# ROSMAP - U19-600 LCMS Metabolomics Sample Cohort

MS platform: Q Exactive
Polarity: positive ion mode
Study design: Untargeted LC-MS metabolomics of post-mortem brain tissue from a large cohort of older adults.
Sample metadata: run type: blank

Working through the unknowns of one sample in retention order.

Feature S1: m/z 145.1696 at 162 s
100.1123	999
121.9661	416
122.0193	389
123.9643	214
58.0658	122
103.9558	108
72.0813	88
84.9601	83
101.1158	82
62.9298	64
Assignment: C8H21N2+; most likely C8H20N2 as [M+H]+. No structure assigned. Much of the strong signal is not assigned to this ion.

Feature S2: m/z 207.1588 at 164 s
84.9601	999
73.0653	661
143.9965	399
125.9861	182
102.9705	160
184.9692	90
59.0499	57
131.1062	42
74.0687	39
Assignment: C10H23O4+; most likely C10H22O4 as [M+H]+. No structure assigned. Much of the strong signal is not assigned to this ion.

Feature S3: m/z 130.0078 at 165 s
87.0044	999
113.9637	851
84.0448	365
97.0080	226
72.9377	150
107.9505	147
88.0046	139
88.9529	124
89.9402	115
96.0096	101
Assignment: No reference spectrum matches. Formula: undetermined.

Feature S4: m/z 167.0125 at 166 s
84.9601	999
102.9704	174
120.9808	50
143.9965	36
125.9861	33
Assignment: Reads as inorganic or metal-containing ion.

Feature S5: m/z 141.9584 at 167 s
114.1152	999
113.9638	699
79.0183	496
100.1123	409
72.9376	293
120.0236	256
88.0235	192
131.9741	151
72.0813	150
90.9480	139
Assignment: Likely iron adduct ion: FeC3H4NO2+. A better scan would help confirm this.

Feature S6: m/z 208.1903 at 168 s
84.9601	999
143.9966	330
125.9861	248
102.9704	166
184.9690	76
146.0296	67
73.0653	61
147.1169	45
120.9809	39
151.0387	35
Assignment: Best ion formula, uncertain: C10H26NO3+. This ion alone may not settle the call. Much of the strong signal is not assigned to this ion.

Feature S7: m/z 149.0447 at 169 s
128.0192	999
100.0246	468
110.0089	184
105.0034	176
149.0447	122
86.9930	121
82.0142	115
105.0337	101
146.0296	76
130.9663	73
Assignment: Likely magnesium adduct ion: MgC7H9O2+.

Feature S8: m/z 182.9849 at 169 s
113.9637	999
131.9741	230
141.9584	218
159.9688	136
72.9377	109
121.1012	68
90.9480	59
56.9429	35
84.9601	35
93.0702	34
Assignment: Reads as inorganic or metal-containing ion.

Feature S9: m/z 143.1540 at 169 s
114.1152	999
84.9601	556
100.1123	540	C6H14N+
120.0236	280
72.0813	190	C4H10N+
121.9661	129
143.1540	119	C8H19N2+ precursor
85.0764	104	C4H9N2+
102.9705	102
122.0192	91
Assignment: C8H19N2+; most likely C8H18N2 as [M+H]+. No structure assigned.

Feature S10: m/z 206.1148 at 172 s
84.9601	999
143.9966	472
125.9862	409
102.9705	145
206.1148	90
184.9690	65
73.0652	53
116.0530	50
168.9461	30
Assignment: Composition C10H17NNaO2+; not identified further. This ion alone may not settle the call. Much of the strong signal is not assigned to this ion.

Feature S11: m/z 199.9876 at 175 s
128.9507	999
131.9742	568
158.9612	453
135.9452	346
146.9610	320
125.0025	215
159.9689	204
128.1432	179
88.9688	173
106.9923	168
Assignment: Reads as inorganic or metal-containing ion.

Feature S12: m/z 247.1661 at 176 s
124.0869	999	C6H10N3+
224.9270	111
125.0903	107
184.1330	98
148.0871	47	C8H10N3+
165.1132	45	C8H13N4+
Assignment: Best ion formula, uncertain: C12H19N6+.

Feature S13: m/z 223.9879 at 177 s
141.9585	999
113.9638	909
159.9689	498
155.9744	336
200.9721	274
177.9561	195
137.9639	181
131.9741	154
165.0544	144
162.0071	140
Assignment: Reads as inorganic or metal-containing ion.

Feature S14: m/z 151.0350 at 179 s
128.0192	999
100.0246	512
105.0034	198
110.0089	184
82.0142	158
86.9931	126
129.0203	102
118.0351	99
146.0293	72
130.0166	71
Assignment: Likely magnesium adduct ion: MgC5H7N2O2+.

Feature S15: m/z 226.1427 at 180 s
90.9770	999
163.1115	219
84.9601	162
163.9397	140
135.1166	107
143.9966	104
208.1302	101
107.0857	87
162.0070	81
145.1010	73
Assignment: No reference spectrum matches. Formula: undetermined.

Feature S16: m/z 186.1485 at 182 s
81.0703	999	C6H9+
67.0548	511	C5H7+
85.0652	346	C5H9O+
133.1010	340	C10H13+
123.1168	332	C9H15+
71.0497	205	C4H7O+
151.1115	165	C10H15O+
169.1220	147	C10H17O2+
109.1013	107	C8H13+
91.0545	98	C7H7+
Assignment: C10H20NO2+; most likely C10H16O2 as [M+NH4]+. No structure assigned.

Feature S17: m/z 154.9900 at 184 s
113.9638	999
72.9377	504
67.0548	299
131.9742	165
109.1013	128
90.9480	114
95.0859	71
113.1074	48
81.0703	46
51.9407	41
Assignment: Likely iron adduct ion: FeC4H7N2O+.

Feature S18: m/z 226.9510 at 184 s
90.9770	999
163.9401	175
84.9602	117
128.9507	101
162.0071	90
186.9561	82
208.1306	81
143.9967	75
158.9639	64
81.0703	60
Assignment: Reads as inorganic or metal-containing ion.

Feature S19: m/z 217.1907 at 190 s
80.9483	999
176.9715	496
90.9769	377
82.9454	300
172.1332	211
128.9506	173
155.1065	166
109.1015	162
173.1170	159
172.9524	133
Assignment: Best ion formula, uncertain: C11H25N2O2+. This ion alone may not settle the call. Much of the strong signal is not assigned to this ion.

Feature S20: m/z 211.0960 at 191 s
149.0595	999	C9H9O2+
105.0337	573	C7H5O+
141.1384	140
150.0628	103
194.1150	88
107.0857	84	C8H11+
167.1541	83
126.1279	58
80.9483	54
106.0370	54
Assignment: C11H15O4+; most likely C11H14O4 as [M+H]+. No structure assigned. A better scan would help confirm this.
Chance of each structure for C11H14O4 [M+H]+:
2-(2-Hydroxyethoxy)ethyl benzoate, O=C(OCCOCCO)c1ccccc1, p=0.34
2-(methoxymethoxy)ethyl benzoate, COCOCCOC(=O)c1ccccc1, p=0.18
something else, p=0.48

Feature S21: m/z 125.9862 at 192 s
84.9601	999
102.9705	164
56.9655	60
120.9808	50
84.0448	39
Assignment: Likely calcium adduct ion: CaC3H4NO2+.

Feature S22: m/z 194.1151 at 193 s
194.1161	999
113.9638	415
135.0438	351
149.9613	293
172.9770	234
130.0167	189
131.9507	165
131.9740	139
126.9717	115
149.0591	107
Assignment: Reads as inorganic or metal-containing ion. A better scan would help confirm this.

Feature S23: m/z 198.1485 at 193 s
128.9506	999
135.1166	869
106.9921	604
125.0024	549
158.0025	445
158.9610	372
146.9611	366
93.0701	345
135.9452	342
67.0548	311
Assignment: Best ion formula, uncertain: C11H20NO2+. A better scan would help confirm this. Much of the strong signal is not assigned to this ion.

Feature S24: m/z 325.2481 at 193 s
154.1223	999	C9H16NO+
171.1488	691	C9H19N2O+
109.1013	134	C8H13+
303.9204	77
155.1259	65
325.2484	53	C18H33N2O3+ precursor
80.9483	52
93.0701	48	C7H9+
137.0956	42	C9H13O+
56.0502	42	C3H6N+
Assignment: C18H33N2O3+; most likely C18H32N2O3 as [M+H]+. No structure assigned.

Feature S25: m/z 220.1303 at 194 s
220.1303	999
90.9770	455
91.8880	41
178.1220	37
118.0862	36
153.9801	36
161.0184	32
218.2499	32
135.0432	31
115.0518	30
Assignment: Reads as inorganic or metal-containing ion. A better scan would help confirm this.

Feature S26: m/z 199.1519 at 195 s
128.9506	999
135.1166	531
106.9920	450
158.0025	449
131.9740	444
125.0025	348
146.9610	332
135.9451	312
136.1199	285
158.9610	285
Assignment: Best ion formula, uncertain: C11H20NO2+. The selected precursor is its M+1 isotope peak.

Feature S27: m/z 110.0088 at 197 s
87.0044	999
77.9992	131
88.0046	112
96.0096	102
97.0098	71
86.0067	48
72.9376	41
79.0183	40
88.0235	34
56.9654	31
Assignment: Likely magnesium adduct ion: MgC3H4NO2+.

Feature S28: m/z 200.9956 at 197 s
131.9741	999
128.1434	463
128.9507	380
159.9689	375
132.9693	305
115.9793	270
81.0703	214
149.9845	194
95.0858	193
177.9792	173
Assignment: Reads as inorganic or metal-containing ion.

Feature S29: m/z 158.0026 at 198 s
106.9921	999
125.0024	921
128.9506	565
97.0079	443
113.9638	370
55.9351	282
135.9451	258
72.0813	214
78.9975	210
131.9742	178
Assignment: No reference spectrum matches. Formula: undetermined.

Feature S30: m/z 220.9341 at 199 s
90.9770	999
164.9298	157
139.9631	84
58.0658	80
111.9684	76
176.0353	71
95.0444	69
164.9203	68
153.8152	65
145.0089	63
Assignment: Reads as inorganic or metal-containing ion. A better scan would help confirm this.
